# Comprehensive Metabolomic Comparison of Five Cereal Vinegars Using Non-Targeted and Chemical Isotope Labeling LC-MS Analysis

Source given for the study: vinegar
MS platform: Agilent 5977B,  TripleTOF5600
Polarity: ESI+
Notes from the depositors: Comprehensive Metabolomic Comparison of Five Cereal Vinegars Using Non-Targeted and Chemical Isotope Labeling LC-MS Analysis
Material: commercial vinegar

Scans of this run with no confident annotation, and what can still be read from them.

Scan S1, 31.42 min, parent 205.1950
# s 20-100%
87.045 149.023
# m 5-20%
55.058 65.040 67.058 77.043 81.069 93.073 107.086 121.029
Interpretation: Best ion formula, uncertain: C15H25+. This spectrum alone may not be enough to confirm it. Some main peaks are unassigned, so the spectrum may be mixed.

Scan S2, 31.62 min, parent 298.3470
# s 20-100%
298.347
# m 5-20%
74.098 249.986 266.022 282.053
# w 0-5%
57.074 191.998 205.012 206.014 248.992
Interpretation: The ion is C20H44N+. This scan alone may not settle the call.

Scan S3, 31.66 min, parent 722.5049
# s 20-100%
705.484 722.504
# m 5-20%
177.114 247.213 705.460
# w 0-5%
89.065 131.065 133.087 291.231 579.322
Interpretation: Best ion formula, uncertain: C37H72NO12+. This scan alone may not settle the call.

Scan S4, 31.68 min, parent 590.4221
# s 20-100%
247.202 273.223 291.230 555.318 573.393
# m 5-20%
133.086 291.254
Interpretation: Best ion formula, uncertain: C31H60NO9+. This scan alone may not settle the call.

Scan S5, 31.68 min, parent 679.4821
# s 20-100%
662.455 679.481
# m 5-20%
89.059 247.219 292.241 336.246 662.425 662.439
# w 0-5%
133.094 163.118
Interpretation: Best ion formula, uncertain: C35H68NO11+. What was isolated is the M+1 isotope of that ion.

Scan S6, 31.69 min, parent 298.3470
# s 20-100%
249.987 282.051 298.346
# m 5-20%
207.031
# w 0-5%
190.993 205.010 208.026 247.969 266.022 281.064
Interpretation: Best ion formula, uncertain: C20H44N+.

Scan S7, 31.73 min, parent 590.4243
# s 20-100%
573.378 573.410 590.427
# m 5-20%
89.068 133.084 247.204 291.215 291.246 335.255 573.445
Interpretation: The ion is C31H60NO9+. This scan alone may not settle the call.

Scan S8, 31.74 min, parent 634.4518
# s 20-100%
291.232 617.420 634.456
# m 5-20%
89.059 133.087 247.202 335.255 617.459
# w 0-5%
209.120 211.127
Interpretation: The ion is C33H64NO10+. This scan alone may not settle the call.

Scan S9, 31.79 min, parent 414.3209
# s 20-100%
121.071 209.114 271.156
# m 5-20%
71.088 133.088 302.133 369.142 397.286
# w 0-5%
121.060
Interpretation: Best ion formula, uncertain: C23H44NO5+.

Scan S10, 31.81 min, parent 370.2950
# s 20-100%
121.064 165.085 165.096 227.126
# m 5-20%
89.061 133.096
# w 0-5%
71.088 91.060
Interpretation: The ion is C21H40NO4+. This scan alone may not settle the call.

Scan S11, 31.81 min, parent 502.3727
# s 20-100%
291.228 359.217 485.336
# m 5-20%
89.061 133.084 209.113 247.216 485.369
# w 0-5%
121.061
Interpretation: Best ion formula, uncertain: C27H52NO7+.

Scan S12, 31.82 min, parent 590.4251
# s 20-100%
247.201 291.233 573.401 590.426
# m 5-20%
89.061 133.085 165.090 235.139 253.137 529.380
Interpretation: Mass differences fit NH3 to 573.401.

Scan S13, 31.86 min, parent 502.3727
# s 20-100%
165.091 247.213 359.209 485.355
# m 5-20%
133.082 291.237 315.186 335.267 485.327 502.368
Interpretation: The ion is C27H52NO7+. This scan alone may not settle the call.

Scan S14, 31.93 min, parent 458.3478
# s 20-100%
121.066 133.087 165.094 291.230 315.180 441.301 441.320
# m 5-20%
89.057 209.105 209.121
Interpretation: Best ion formula, uncertain: C25H48NO6+. This spectrum alone may not be enough to confirm it. (p = 0.56).
Chance of each structure for C25H44O6 [M+NH4]+: CCCCCCCCCc1ccc(OCCOCCOCCOCCOCCO)cc1 (15%); something else (85%)
Peak assignments: m/z 209.105 C11H15NO3+•; m/z 315.180 C16H27O6+; m/z 441.320 C25H45O6+ loss of NH3

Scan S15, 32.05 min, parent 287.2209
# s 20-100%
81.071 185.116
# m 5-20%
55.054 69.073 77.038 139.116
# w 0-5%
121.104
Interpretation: Low-mass fragments fit 77.038 C6H5+, 55.054 C4H7+.

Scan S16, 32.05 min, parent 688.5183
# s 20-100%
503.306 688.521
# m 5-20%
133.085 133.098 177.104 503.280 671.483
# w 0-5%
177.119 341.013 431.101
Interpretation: The ion is C34H74NO12+. This scan alone may not settle the call.

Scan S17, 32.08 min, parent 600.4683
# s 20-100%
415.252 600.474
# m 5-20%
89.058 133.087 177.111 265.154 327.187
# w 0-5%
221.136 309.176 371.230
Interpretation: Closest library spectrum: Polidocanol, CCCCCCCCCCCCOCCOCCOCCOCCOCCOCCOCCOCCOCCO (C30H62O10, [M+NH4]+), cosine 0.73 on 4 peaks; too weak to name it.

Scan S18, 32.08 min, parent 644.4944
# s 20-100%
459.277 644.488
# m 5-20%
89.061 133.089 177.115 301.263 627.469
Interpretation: Mass differences fit NH3 to 627.469. Low-mass fragments fit 89.061 C4H9O2+.

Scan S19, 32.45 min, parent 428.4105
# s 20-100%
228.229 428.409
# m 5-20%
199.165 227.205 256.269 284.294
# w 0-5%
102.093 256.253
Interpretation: The ion is C26H54NO3+. This scan alone may not settle the call.

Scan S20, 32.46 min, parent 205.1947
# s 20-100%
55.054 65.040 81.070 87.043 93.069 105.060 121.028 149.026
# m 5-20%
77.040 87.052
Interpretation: The ion is C15H25+. Some main peaks are unassigned, so the spectrum may be mixed.

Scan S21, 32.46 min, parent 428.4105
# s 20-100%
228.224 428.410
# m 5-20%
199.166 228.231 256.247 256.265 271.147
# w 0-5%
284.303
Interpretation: The ion is C26H54NO3+. This scan alone may not settle the call.

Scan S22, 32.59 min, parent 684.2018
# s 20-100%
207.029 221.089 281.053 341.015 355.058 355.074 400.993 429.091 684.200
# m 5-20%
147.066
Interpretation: Likely siloxane background ion. (p = 0.95)

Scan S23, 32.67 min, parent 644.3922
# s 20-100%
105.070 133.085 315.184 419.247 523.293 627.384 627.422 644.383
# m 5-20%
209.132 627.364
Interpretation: Low-mass fragments fit 105.070 C8H9+.

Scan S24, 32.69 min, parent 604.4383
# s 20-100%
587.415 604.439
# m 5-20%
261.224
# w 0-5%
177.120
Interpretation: Best ion formula, uncertain: C31H59N5NaO5+. (p = 0.52).
Peak assignments: m/z 587.415 C31H56N4NaO5+ loss of NH3; m/z 604.439 C31H59N5NaO5+ (precursor)

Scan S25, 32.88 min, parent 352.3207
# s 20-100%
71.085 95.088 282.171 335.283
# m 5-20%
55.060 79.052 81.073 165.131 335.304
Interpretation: Best ion formula, uncertain: C22H42NO2+.

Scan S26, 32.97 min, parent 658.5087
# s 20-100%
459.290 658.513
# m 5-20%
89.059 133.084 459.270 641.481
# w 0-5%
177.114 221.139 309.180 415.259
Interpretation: Best ion formula, uncertain: C33H72NO11+. This scan alone may not settle the call.

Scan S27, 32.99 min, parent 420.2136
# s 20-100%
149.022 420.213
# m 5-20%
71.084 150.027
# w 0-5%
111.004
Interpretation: Tentatively Diethylamino hydroxybenzoyl hexyl benzoate, CCCCCCOC(=O)c1ccccc1C(=O)c1ccc(N(CC)CC)cc1O (C24H31NO4, [M+Na]+). This scan alone may not settle the call. (p = 0.65).
Chance of each structure for C24H31NO4 [M+Na]+: Diethylamino hydroxybenzoyl hexyl benzoate, CCCCCCOC(=O)c1ccccc1C(=O)c1ccc(N(CC)CC)cc1O (65%); something else (35%)
Peak assignments: m/z 149.022 C6H6NaO3+; m/z 420.213 C24H31NNaO4+ (precursor)

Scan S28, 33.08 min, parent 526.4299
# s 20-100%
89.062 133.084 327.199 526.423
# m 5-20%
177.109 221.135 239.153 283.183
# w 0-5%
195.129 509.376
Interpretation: The ion is C27H60NO8+. This scan alone may not settle the call.

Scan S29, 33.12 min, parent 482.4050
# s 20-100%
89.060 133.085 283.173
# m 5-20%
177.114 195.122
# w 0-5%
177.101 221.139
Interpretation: The ion is C25H56NO7+. This scan alone may not settle the call.

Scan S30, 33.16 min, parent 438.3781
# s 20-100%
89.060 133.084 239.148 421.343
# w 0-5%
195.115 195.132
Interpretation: C23H52NO6+; most likely C23H48O6 as [M+NH4]+. No structure assigned. Likely class: Organooxygen compounds. (p = 0.90).
Chance of each structure for C23H48O6 [M+NH4]+: 2-[2-[2-[2-(2-tridecoxyethoxy)ethoxy]ethoxy]ethoxy]ethanol, CCCCCCCCCCCCCOCCOCCOCCOCCOCCO (20%); CCCCCCCCCCCC(C)OCCOCCOCCOCCOCCO (in silico) (8%); CC(C)CC(C)CCCC(C)CCOCCOCCOCCOCCOCCO (3%); something else (69%)
Peak assignments: m/z 239.148 C10H23O6+

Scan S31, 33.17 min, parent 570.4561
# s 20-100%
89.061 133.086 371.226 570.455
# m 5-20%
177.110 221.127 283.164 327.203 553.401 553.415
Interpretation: Best ion formula, uncertain: C29H64NO9+. This spectrum alone may not be enough to confirm it.

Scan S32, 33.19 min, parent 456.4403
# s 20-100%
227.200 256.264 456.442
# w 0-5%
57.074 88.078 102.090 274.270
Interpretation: Best ion formula, uncertain: C28H58NO3+. (p = 0.83).
Peak assignments: m/z 227.200 C14H27O2+; m/z 256.264 C16H34NO+; m/z 456.442 C28H58NO3+ (precursor)

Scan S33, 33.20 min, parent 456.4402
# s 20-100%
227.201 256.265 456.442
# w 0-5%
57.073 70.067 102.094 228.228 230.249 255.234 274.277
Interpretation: Best ion formula, uncertain: C28H58NO3+. (p = 0.83).
Peak assignments: m/z 227.201 C14H27O2+; m/z 256.265 C16H34NO+; m/z 456.442 C28H58NO3+ (precursor)

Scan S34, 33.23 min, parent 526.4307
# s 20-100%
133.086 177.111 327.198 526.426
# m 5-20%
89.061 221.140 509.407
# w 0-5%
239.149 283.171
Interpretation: The ion is C27H60NO8+. This scan alone may not settle the call.
